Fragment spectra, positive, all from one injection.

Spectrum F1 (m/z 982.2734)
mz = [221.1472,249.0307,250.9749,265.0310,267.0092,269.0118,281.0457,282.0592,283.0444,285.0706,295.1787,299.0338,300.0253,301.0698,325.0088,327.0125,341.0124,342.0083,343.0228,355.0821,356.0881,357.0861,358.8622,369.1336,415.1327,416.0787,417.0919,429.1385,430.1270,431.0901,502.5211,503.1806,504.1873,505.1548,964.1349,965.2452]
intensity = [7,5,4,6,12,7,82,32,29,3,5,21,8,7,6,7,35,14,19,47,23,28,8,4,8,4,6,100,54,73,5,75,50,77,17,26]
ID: Likely siloxane background ion. This scan alone may not settle the call. Confidence 0.93. Elutes at 4104 s.

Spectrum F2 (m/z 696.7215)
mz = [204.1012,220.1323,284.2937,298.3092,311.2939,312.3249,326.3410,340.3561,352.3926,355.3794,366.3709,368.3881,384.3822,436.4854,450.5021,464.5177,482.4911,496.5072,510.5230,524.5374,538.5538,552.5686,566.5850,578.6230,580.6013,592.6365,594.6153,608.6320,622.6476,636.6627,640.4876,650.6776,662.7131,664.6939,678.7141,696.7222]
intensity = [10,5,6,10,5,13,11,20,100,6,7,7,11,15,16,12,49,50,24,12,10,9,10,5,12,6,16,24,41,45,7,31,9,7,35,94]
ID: Likely inorganic or metal-containing ion. Confidence 0.80. Elutes at 4064 s.

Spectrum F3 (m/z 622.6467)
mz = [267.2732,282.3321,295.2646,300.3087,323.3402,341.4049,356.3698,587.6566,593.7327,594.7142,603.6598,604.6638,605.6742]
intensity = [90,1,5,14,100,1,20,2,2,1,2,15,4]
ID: Tentative composition C41H84NO2+. This scan alone may not settle the call. Some main peaks are unassigned, so the spectrum may be mixed. Elutes at 4119 s.

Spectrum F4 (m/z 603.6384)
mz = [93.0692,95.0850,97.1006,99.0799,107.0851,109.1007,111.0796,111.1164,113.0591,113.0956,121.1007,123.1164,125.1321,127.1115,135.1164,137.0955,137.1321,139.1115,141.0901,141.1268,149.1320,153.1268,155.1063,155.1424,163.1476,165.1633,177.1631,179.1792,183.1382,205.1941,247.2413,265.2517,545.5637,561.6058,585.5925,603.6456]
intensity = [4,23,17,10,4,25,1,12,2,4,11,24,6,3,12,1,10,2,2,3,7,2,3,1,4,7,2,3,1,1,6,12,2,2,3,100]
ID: Tentative formulas, best first: C42H83O+, score 0.53. The first would be C42H82O as [M+H]+. Assuming C42H83O+: fragment formulas: 545.5637 C38H73O+, 265.2517 C18H33O+, 247.2413 C18H31+, 205.1941 C15H25+, 179.1792 C13H23+, 177.1631 C13H21+, 165.1633 C12H21+, 163.1476 C12H19+, 155.1424 C10H19O+, 153.1268 C10H17O+, 149.1320 C11H17+, 141.1268 C9H17O+, 139.1115 C9H15O+, 137.1321 C10H17+, 135.1164 C10H15+, 127.1115 C8H15O+, 125.1321 C9H17+, 123.1164 C9H15+, 121.1007 C9H13+, 113.0956 C7H13O+, 111.1164 C8H15+, 111.0796 C7H11O+, 109.1007 C8H13+, 107.0851 C8H11+, 99.0799 C6H11O+, 97.1006 C7H13+, 95.0850 C7H11+, 93.0692 C7H9+. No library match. Elutes at 4073 s.

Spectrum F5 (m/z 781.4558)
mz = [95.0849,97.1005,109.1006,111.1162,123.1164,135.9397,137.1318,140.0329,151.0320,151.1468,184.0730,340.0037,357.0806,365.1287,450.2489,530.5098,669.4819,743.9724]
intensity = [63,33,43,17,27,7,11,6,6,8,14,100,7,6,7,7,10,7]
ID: Low-mass fragments fit 151.1468 C11H19+, 140.0329 C6H6NO3+, 137.1318 C10H17+, 123.1164 C9H15+, 111.1162 C8H15+, 109.1006 C8H13+, 97.1005 C7H13+, 95.0849 C7H11+. Formula: undetermined. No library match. Elutes at 4067 s.

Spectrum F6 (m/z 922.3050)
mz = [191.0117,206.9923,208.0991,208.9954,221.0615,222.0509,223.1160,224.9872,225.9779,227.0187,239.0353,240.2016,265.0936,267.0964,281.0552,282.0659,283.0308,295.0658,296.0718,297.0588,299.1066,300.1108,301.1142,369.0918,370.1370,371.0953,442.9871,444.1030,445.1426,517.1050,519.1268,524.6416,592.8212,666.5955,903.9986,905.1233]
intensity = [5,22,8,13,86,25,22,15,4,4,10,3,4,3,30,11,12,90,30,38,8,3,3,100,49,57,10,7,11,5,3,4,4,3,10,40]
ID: Likely siloxane background ion. This scan alone may not settle the call. Confidence 0.93. Elutes at 4102 s.

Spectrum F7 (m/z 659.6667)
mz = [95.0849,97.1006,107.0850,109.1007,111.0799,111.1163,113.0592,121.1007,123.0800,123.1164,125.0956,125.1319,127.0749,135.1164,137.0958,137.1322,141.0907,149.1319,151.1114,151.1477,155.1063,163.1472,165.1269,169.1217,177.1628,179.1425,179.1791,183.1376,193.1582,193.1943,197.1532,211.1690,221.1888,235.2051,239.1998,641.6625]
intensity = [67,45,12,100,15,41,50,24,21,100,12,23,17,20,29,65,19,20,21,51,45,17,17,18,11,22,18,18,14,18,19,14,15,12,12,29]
label = ["C7H11+","C7H13+","C8H11+","C8H13+","C7H11O+","C8H15+","C6H9O2+","C9H13+","C8H11O+","C9H15+","C8H13O+","C9H17+","C7H11O2+","C10H15+","C9H13O+","C10H17+","C8H13O2+","C11H17+","C10H15O+","C11H19+","C9H15O2+","C12H19+","C11H17O+","C10H17O2+","C13H21+","C12H19O+","C13H23+","C11H19O2+","C13H21O+","C14H25+","C12H21O2+","C13H23O2+","C15H25O+","C16H27O+","C15H27O2+",""]
ID: Tentative composition C45H87O2+. This ion alone may not settle the call. Confidence 0.65. Elutes at 4114 s.

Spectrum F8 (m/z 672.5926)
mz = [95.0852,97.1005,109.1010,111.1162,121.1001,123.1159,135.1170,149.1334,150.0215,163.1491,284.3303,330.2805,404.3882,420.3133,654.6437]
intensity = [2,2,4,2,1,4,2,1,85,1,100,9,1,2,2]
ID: Tentative formulas, best first: C40H82NO4S+, score 0.10. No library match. Elutes at 4084 s.

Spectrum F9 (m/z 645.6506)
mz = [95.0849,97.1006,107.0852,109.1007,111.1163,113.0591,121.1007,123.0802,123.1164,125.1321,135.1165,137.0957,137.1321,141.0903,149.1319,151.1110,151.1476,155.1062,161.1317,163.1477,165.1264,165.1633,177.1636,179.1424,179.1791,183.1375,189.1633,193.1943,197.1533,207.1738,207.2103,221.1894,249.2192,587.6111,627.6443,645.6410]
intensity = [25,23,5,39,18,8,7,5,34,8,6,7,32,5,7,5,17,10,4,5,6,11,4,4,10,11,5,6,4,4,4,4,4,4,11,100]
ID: Tentative formulas, best first: C44H85O2+, score 0.86. Assuming C44H85O2+: peaks explained: 627.6443 C44H83O+, 587.6111 C41H79O+, 249.2192 C17H29O+, 221.1894 C15H25O+, 207.2103 C15H27+, 207.1738 C14H23O+, 197.1533 C12H21O2+, 193.1943 C14H25+, 189.1633 C14H21+, 183.1375 C11H19O2+, 179.1791 C13H23+, 179.1424 C12H19O+, 177.1636 C13H21+, 165.1633 C12H21+, 165.1264 C11H17O+, 163.1477 C12H19+, 161.1317 C12H17+, 155.1062 C9H15O2+, 151.1476 C11H19+, 151.1110 C10H15O+, 149.1319 C11H17+, 141.0903 C8H13O2+, 137.1321 C10H17+, 137.0957 C9H13O+, 135.1165 C10H15+, 125.1321 C9H17+, 123.1164 C9H15+, 123.0802 C8H11O+, 121.1007 C9H13+, 113.0591 C6H9O2+, 111.1163 C8H15+, 109.1007 C8H13+, 107.0852 C8H11+, 97.1006 C7H13+, 95.0849 C7H11+. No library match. Elutes at 4088 s.

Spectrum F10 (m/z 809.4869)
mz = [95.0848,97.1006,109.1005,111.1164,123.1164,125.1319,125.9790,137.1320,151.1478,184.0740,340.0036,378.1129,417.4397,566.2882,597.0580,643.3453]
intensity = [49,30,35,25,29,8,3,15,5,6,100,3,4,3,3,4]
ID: Low-mass fragments fit 151.1478 C11H19+, 137.1320 C10H17+, 125.1319 C9H17+, 123.1164 C9H15+, 111.1164 C8H15+, 109.1005 C8H13+, 97.1006 C7H13+, 95.0848 C7H11+. Formula: undetermined. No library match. Elutes at 4092 s.

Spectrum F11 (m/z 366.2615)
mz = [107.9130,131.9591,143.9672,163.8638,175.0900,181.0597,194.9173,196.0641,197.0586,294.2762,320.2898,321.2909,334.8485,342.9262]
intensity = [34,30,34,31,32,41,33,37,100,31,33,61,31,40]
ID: Tentative composition C21H36NO4+. This scan alone may not settle the call. Elutes at 4070 s.

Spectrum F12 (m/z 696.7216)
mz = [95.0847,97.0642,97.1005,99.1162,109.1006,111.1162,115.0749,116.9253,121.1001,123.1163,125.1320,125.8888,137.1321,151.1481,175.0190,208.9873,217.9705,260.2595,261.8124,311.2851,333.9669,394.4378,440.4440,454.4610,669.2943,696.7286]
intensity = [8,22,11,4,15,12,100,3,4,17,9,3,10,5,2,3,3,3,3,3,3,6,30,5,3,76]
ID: Tentative formulas, best first: C45H94NO3+, score 0.52. Assuming C45H94NO3+: fragment formulas: 454.4610 C29H60NO2+, 440.4440 C28H58NO2+, 394.4378 C27H56N+, 151.1481 C11H19+, 137.1321 C10H17+, 125.1320 C9H17+, 123.1163 C9H15+, 115.0749 C6H11O2+, 111.1162 C8H15+, 109.1006 C8H13+, 97.1005 C7H13+, 97.0642 C6H9O+, 95.0847 C7H11+. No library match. Elutes at 4133 s.

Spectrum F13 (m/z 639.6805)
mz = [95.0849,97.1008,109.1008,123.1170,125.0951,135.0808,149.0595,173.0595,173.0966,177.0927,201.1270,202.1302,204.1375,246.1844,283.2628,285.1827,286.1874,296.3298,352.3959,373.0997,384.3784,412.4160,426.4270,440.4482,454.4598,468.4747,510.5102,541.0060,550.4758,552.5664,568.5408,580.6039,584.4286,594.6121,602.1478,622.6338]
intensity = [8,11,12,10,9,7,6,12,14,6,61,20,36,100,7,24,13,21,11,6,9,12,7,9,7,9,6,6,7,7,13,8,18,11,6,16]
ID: Low-mass fragments fit 135.0808 C9H11O+, 123.1170 C9H15+, 109.1008 C8H13+, 97.1008 C7H13+, 95.0849 C7H11+. Formula: undetermined. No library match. Elutes at 4076 s.

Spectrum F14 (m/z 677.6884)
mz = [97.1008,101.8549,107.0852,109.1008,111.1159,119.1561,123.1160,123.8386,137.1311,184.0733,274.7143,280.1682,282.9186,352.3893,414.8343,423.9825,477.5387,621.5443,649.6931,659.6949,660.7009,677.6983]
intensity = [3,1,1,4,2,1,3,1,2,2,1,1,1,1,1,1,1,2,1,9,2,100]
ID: Mass differences fit CO to 649.6931. Low-mass fragments fit 137.1311 C10H17+, 123.1160 C9H15+, 111.1159 C8H15+, 109.1008 C8H13+, 107.0852 C8H11+, 97.1008 C7H13+. Formula: undetermined. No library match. Elutes at 4069 s.

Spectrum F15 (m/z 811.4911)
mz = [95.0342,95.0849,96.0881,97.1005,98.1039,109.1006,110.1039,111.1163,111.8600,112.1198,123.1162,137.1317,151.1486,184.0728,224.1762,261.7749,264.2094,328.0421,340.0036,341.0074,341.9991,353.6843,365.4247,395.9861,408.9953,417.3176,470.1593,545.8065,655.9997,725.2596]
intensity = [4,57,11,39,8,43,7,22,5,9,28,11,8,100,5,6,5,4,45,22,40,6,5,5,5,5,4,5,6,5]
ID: Low-mass fragments fit 137.1317 C10H17+, 123.1162 C9H15+, 111.1163 C8H15+, 109.1006 C8H13+, 97.1005 C7H13+, 95.0849 C7H11+. Formula: undetermined. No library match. Elutes at 4094 s.

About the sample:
Source: Homo sapiens
Acquired on: LTQ Orbitrap Velos
Method: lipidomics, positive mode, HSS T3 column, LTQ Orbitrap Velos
Extract: MPLEx chloroform phase (lipids)
Time: 12 h
Material: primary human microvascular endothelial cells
Treatment: icMERS-CoV infection
Project: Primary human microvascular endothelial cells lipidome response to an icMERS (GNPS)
